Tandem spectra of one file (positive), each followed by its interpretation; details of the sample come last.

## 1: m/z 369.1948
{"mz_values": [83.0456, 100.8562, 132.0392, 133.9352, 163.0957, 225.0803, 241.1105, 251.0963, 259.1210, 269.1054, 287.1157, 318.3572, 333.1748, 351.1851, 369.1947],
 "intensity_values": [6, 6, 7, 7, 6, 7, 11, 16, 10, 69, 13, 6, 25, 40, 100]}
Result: Reads as metal adduct ion. (p = 0.64). Observed at 5.6 min.

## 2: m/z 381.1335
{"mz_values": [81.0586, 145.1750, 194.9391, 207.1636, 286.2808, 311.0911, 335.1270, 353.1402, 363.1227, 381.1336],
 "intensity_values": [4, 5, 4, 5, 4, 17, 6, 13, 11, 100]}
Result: Ion formula C22H21O6+; adduct and structure open. Observed at 4.4 min.

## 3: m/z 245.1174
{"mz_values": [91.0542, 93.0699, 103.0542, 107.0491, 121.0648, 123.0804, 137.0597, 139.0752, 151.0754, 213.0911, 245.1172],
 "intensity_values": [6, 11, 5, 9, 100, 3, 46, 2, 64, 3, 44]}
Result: Tentatively Batatasin IV, COc1cc(O)cc(CCc2ccccc2O)c1 (C15H16O3, [M+H]+). Class: Stilbenes. (p = 0.64). Observed at 5.7 min.
Possible structures for C15H16O3 [M+H]+ (probability): Batatasin IV, COc1cc(O)cc(CCc2ccccc2O)c1: 0.64 | batatasin III, COc1cc(O)cc(CCc2cccc(O)c2)c1: 0.19 | not listed: 0.17
Annotated peaks: 245.1172 C15H17O3+ precursor | 151.0754 C9H11O2+ (C6H6O lost) | 137.0597 C8H9O2+ (C7H8O lost) | 121.0648 C8H9O+ (C7H8O2 lost) | 107.0491 C7H7O+ (C8H10O2 lost) | 103.0542 C8H7+ (C7H10O3 lost) | 93.0699 C7H9+ (C8H8O3 lost) | 91.0542 C7H7+ (C8H10O3 lost)

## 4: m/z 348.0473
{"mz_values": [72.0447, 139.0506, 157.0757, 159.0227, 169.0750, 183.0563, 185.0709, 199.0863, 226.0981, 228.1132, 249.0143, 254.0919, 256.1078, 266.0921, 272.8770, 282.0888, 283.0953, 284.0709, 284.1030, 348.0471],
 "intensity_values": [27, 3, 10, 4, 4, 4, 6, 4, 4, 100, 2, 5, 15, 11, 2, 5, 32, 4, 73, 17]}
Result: Best ion formula, uncertain: C15H14N3O3S2+. (p = 0.51). Observed at 9.3 min.
Annotated peaks: 348.0471 C15H14N3O3S2+ precursor | 284.1030 C15H14N3O3+ (S2 lost) | 283.0953 C15H13N3O3+• | 266.0921 C15H12N3O2+ (H2OS2 lost) | 256.1078 C14H14N3O2+ (COS2 lost) | 254.0919 C14H12N3O2+ (CH2OS2 lost) | 228.1132 C13H14N3O+ (C2O2S2 lost) | 185.0709 C11H9N2O+ (C4H5NO2S2 lost) | 183.0563 C11H7N2O+ (C4H7NO2S2 lost) | 157.0757 C10H9N2+ (C5H5NO3S2 lost) | 72.0447 C3H6NO+

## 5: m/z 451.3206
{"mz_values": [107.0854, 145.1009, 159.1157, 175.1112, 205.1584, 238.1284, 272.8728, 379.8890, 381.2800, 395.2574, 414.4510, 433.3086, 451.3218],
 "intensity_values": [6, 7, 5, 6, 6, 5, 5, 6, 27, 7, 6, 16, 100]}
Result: Ion formula C30H43O3+; adduct and structure open. Class: Prenol lipids. (p = 0.98). Observed at 8.4 min.
Possible structures for C30H46O5 [M+H-2H2O]+ (probability): 11-Anhydro-16-oxoalisol A, CC(CC(O)C(O)C(C)(C)O)C1=C2C=CC3C4(C)CCC(=O)C(C)(C)C4CCC3(C)C2(C)CC1=O: 0.30 | not listed: 0.70
Annotated peaks: 451.3218 C30H43O3+ precursor | 395.2574 C26H35O3+ (C4H8 lost) | 381.2800 C26H37O2+ (C4H6O lost) | 205.1584 C14H21O+ | 175.1112 C12H15O+ | 145.1009 C11H13+ | 107.0854 C8H11+

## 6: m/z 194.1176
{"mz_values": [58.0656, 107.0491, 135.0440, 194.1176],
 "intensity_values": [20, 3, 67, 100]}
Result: Tentatively (4-carboxyphenyl)methyl-trimethylazanium, C[N+](C)(C)Cc1ccc(C(=O)O)cc1 (C11H16NO2, [M]+). (p = 0.58). Observed at 7.3 min.
Possible structures for C11H16NO2 [M]+ (probability): (4-carboxyphenyl)methyl-trimethylazanium, C[N+](C)(C)Cc1ccc(C(=O)O)cc1: 0.58 | (3-carboxyphenyl)methyl-trimethylazanium, C[N+](C)(C)Cc1cccc(C(=O)O)c1: 0.06 | not listed: 0.36
Annotated peaks: 194.1176 C11H16NO2+ precursor | 135.0440 C8H7O2+ (C3H9N lost) | 107.0491 C7H7O+ (C4H9NO lost) | 58.0656 C3H8N+ (C8H8O2 lost)

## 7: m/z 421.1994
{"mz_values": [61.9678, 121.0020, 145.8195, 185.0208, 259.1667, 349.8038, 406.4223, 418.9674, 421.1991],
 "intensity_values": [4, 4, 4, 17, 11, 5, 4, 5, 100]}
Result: Best ion formula, uncertain: C24H30NaO5+. A better scan would help confirm this. (p = 0.88). Observed at 8.4 min.
Annotated peaks: 421.1991 C24H30NaO5+ precursor | 259.1667 C15H24NaO2+ (C9H6O3 lost) | 185.0208 C9H6NaO3+

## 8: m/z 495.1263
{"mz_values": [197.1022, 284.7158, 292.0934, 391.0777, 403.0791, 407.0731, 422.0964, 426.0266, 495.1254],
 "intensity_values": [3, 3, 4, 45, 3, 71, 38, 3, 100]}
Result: Best ion formula, uncertain: C24H24NaO10+. (p = 0.79). Observed at 5.2 min.
Annotated peaks: 495.1254 C24H24NaO10+ precursor | 422.0964 C21H19NaO8+• | 407.0731 C20H16NaO8+ (C4H8O2 lost) | 403.0791 C21H16NaO7+ (C3H8O3 lost)

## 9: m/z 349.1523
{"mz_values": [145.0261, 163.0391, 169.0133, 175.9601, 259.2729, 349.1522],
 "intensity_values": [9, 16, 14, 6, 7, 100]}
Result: Best ion formula, uncertain: C19H22N2NaO3+. (p = 0.54). Observed at 4.4 min.
Annotated peaks: 349.1522 C19H22N2NaO3+ precursor | 163.0391 C9H7O3+ (C10H15N2Na lost) | 145.0261 C7H6NaO2+

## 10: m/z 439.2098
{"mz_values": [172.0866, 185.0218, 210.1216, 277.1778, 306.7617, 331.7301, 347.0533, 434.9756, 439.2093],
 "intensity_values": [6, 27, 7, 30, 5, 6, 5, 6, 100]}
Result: Best ion formula, uncertain: C24H32NaO6+. (p = 0.60). Observed at 8.2 min.
Annotated peaks: 439.2093 C24H32NaO6+ precursor | 277.1778 C15H26NaO3+ (C9H6O3 lost) | 185.0218 C9H6NaO3+ | 172.0866 C10H13NaO+•

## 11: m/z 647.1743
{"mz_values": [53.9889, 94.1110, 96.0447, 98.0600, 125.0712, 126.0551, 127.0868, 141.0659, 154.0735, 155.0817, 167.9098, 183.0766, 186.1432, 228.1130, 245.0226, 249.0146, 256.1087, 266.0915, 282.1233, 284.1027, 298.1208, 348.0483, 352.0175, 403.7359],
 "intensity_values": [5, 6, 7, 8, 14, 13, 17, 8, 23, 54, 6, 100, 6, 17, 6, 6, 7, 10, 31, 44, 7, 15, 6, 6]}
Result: Fragments with one fitting formula: 155.0817 C7H11N2O2+, 141.0659 C6H9N2O2+, 127.0868 C6H11N2O+, 126.0551 C6H8NO2+, 125.0712 C6H9N2O+, 98.0600 C5H8NO+, 96.0447 C5H6NO+. No confident formula. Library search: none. Observed at 9.3 min.

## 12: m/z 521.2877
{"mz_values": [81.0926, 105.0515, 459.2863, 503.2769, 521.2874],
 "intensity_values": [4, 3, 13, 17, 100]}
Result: Ion C30H42NaO6+, likely [M+Na]+ of C30H42O6; structure open. (p = 0.74). Observed at 8.7 min.
Annotated peaks: 521.2874 C30H42NaO6+ precursor | 503.2769 C30H40NaO5+ (H2O lost) | 459.2863 C29H40NaO3+ (CH2O3 lost)

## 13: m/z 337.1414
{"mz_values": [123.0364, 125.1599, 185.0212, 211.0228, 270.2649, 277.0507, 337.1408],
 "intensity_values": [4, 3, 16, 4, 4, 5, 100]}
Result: Best ion formula, uncertain: C19H22NaO4+. A better scan would help confirm this. Observed at 8.3 min.

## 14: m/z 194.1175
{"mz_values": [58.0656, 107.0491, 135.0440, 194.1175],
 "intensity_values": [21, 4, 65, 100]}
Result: Tentatively (4-carboxyphenyl)methyl-trimethylazanium, C[N+](C)(C)Cc1ccc(C(=O)O)cc1 (C11H16NO2, [M]+). (p = 0.58). Observed at 8.6 min.
Possible structures for C11H16NO2 [M]+ (probability): (4-carboxyphenyl)methyl-trimethylazanium, C[N+](C)(C)Cc1ccc(C(=O)O)cc1: 0.58 | (3-carboxyphenyl)methyl-trimethylazanium, C[N+](C)(C)Cc1cccc(C(=O)O)c1: 0.06 | not listed: 0.36
Annotated peaks: 194.1175 C11H16NO2+ precursor | 135.0440 C8H7O2+ (C3H9N lost) | 107.0491 C7H7O+ (C4H9NO lost) | 58.0656 C3H8N+ (C8H8O2 lost)

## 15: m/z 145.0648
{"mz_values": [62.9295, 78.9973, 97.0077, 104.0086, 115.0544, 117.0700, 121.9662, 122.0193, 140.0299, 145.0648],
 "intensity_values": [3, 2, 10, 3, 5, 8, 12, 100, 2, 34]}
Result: Ion formula C10H9O+; adduct and structure open. Possibly formed in the source. Much of the strong signal is not assigned to this ion. Observed at 5.5 min.

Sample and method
MS platform: Q Exactive
Study design: A library of natural product samples arranged in multi-well plates was profiled by LC-MS/MS in positive mode on a Q Exactive for GNPS spectral library building. No treatment comparison is designed.
Preparation in this study: Natural product library plates analysed by LC-MS/MS, Q Exactive, positive ionisation mode.
Sample: material: natural product library plate; method: Q Exactive, positive mode
Study: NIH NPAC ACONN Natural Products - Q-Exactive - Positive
Keywords: Natural Products
MassIVE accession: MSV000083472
